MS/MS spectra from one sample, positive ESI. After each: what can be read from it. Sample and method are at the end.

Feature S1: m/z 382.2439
217.107:100 131.107:80[C7H15O2+] 173.081:62[C8H13O4+] 275.149:61 149.117:43[C7H17O3+] 155.070:43[C8H11O3+] 111.044:38[C6H7O2+] 201.112:21[C10H17O4+] 117.091:13[C6H13O2+] 129.055:12[C6H9O3+] 169.086:11[C9H13O3+] 115.076:11[C6H11O2+] 199.097:8[C10H15O4+] 347.186:6 83.049:6[C5H7O+] 101.060:5[C5H9O2+] 365.160:5 96.081:5 89.060:4[C4H9O2+] 347.150:4 319.155:4 301.143:3 365.218:3 329.175:3 85.065:3 301.179:3 287.164:3 97.065:3
Interpretation: Ion C17H36NO8+, likely [M+NH4]+ of C17H32O8; structure open. Estimated probability 0.97. tR 6.7 min.

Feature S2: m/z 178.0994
178.100:100[C8H17ClNO+ precursor] 97.101:61[C7H13+] 83.086:36[C6H11+] 125.096:29 100.112:9[C6H14N+] 142.123:9[C8H16NO+] 107.086:9 86.060:8[C4H8NO+] 100.076:7[C5H10NO+] 81.070:4[C6H9+] 79.054:3[C6H7+] 124.112:2 91.054:2 88.076:2 83.049:2 84.081:1 119.086:1
Interpretation: Tentatively 8-chlorooctanamide, NC(=O)CCCCCCCCl (C8H16ClNO, [M+H]+). Likely class: Fatty Acyls. Estimated probability 0.64. tR 6.7 min.
Chance of each structure for C8H16ClNO [M+H]+: 8-chlorooctanamide, NC(=O)CCCCCCCCl 64%; none of these 36%

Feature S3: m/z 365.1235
193.050:100[C10H9O4+] 365.123:38[C18H21O8+ precursor] 155.070:32[C8H11O3+] 237.076:29[C12H13O5+] 149.024:24[C8H5O3+] 111.044:6[C6H7O2+] 83.049:5[C5H7O+] 173.081:4 131.107:4 127.075:3 217.107:3
Interpretation: [M+H]+ of C18H20O8; a weak lead is O=C1CCCCC(=O)OCCOC(=O)c2cccc(c2)C(=O)OCCO1 or something close to it. Estimated probability 0.51. tR 6.7 min.
Chance of each structure for C18H20O8 [M+H]+: O=C1CCCCC(=O)OCCOC(=O)c2cccc(c2)C(=O)OCCO1 18%; O=C1CCCCC(=O)OCCOC(=O)c2ccccc2C(=O)OCCO1 (in silico) 4%; none of these 78%

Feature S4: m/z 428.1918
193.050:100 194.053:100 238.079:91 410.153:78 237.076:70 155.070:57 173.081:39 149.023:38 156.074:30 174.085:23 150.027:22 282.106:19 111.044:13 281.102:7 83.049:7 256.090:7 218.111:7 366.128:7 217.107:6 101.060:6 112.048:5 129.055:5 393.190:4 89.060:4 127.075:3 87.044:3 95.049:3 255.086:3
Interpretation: Best ion formula, uncertain: C20H30NO9+. A better scan would help confirm this. Much of the strong signal is not assigned to this ion. tR 6.7 min.

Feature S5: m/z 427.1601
237.076:100[C12H13O5+] 193.050:61[C10H9O4+] 409.150:43[C20H25O9+] 155.070:31[C8H11O3+] 173.081:30[C8H13O4+] 149.023:18[C8H5O3+] 281.102:14[C14H17O6+] 111.044:7[C6H7O2+] 83.049:4 255.087:3 365.123:3 217.107:2 129.055:2 127.075:2
Interpretation: Ion C20H27O10+, likely [M+H]+ of C20H26O10; structure open. Estimated probability 0.88. tR 6.8 min.

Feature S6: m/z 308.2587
87.044:100[C4H7O2+] 187.097:77 308.259:64[C19H34NO2+ precursor] 240.196:49[C14H26NO2+] 104.071:30[C4H10NO2+] 155.070:26 172.133:24[C9H18NO2+] 170.118:21[C9H16NO2+] 116.071:20[C5H10NO2+] 238.180:20[C14H24NO2+] 111.044:18[C6H7O2+] 115.075:14[C6H11O2+] 184.133:11[C10H18NO2+] 143.071:10 161.081:10 98.060:10[C5H8NO+] 129.055:7 217.108:7 101.060:5[C5H9O2+] 102.055:4[C4H8NO2+] 86.060:4 83.049:3 166.159:3 97.065:3 103.039:2
Interpretation: Best ion formula, uncertain: C19H34NO2+. Estimated probability 0.52. tR 6.8 min.

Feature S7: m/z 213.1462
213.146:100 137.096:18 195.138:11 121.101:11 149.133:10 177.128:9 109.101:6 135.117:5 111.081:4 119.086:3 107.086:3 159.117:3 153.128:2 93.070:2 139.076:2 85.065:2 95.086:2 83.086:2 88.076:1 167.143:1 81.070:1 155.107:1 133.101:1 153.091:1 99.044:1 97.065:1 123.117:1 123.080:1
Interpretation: No confident formula. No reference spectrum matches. tR 6.9 min.

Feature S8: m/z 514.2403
219.077:100[C11H11N2O3+] 217.107:88[C10H17O5+] 89.060:65[C4H9O2+] 155.070:57[C8H11O3+] 243.087:46[C11H15O6+] 281.114:40[C13H17N2O5+] 173.081:37[C8H13O4+] 133.086:29[C6H13O3+] 497.212:28[C23H33N2O10+] 261.133:23[C12H21O6+] 171.065:20[C8H11O4+] 153.054:15[C8H9O3+] 111.044:15[C6H7O2+] 107.070:15[C4H11O3+] 127.076:13[C7H11O2+] 87.044:13[C4H7O2+] 391.150:13[C16H25NO10+•] 81.070:12[C6H9+] 323.170:12[C14H27O8+] 217.071:9[C9H13O6+] 125.060:8[C7H9O2+] 99.044:8[C5H7O2+] 470.198:7 199.060:7[C9H11O5+] 113.060:7[C6H9O2+] 129.055:7[C6H9O3+] 99.080:6[C6H11O+] 151.975:6
Interpretation: Best ion formula, uncertain: C23H36N3O10+. Estimated probability 0.56. tR 6.9 min.

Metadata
Source given for the study: environmental samples
Mass spectrometer: Q Exactive
Setting: coral reef
Material: reef water dissolved organic matter
Study: Moorea2021 Diel PearlJam Recharge
